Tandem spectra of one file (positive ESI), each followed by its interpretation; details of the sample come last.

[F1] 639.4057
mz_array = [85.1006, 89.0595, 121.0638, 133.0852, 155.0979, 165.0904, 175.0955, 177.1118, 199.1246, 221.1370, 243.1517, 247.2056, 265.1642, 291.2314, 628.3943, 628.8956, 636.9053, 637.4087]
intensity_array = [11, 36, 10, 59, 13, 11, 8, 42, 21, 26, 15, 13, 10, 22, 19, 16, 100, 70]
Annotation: Best ion formula, uncertain: C33H60NaO10+. Another ion of the same compound would help confirm this. Observed at 6.2 min.

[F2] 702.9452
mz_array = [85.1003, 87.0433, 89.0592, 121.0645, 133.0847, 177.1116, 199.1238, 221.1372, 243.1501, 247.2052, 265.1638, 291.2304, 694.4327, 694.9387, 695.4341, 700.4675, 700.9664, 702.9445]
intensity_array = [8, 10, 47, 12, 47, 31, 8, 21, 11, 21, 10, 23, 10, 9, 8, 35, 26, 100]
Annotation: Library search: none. No formula scored well. Fragments with one fitting formula: 89.0592 C4H9O2+, 87.0433 C4H7O2+, 85.1003 C6H13+. Possible markers: 89.0592 (polyethylene glycol unit). Observed at 6.2 min.

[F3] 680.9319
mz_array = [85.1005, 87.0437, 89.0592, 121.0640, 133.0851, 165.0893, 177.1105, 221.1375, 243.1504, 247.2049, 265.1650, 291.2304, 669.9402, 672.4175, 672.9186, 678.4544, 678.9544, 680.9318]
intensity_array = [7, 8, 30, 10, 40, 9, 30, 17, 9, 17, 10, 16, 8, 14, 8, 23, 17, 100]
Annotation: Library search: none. No formula scored well. Fragments with one fitting formula: 89.0592 C4H9O2+, 87.0437 C4H7O2+, 85.1005 C6H13+. Possible markers: 89.0592 (polyethylene glycol unit). Observed at 6.2 min.

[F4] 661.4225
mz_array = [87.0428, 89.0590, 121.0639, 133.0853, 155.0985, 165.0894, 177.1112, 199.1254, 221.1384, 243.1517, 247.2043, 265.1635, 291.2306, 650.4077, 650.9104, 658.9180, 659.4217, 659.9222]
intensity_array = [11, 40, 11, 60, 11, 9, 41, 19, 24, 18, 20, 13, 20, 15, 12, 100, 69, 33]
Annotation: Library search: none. No formula scored well. Fragments with one fitting formula: 89.0590 C4H9O2+, 87.0428 C4H7O2+. Possible markers: 89.0590 (polyethylene glycol unit). Observed at 6.2 min.

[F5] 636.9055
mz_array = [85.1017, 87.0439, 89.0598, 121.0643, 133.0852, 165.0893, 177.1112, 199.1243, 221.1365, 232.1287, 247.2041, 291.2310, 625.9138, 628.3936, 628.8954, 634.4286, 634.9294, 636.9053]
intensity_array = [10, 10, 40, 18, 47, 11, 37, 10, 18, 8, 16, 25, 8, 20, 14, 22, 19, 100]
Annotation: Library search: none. No formula scored well. Fragments with one fitting formula: 89.0598 C4H9O2+, 87.0439 C4H7O2+, 85.1017 C6H13+. Possible markers: 89.0598 (polyethylene glycol unit). Observed at 6.2 min.

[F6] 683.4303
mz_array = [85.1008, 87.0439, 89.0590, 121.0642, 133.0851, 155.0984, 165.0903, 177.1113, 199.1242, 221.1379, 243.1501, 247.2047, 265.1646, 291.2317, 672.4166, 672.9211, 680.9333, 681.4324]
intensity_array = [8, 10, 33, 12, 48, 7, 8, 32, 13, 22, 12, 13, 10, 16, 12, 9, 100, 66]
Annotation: Best ion formula, uncertain: C35H64NaO11+. A better scan would help confirm this. Observed at 6.2 min.

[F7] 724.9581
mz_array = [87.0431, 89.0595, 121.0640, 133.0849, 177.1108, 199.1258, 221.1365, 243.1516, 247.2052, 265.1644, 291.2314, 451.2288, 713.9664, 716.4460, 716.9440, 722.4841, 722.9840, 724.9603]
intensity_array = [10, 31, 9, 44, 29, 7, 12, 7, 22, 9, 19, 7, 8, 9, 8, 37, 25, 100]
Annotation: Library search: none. No formula scored well. Fragments with one fitting formula: 89.0595 C4H9O2+, 87.0431 C4H7O2+. Possible markers: 89.0595 (polyethylene glycol unit). Observed at 6.2 min.

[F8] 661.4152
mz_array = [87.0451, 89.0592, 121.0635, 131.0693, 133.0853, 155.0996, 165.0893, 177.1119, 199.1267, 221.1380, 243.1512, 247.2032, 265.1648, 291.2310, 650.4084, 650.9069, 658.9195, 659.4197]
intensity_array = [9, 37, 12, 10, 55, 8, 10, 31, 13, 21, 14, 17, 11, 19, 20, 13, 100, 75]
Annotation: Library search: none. No formula scored well. Fragments with one fitting formula: 89.0592 C4H9O2+. Possible markers: 89.0592 (polyethylene glycol unit). Observed at 6.2 min.

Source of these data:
Source: Homo sapiens
MS platform: maXis impact HD
Study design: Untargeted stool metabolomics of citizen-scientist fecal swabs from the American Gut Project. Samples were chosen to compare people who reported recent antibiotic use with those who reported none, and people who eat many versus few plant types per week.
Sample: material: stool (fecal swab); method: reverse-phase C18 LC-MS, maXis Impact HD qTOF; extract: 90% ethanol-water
Project: American Gut Phase 1 - Metabolomics
Keywords: human, stool, fecal, metabolome
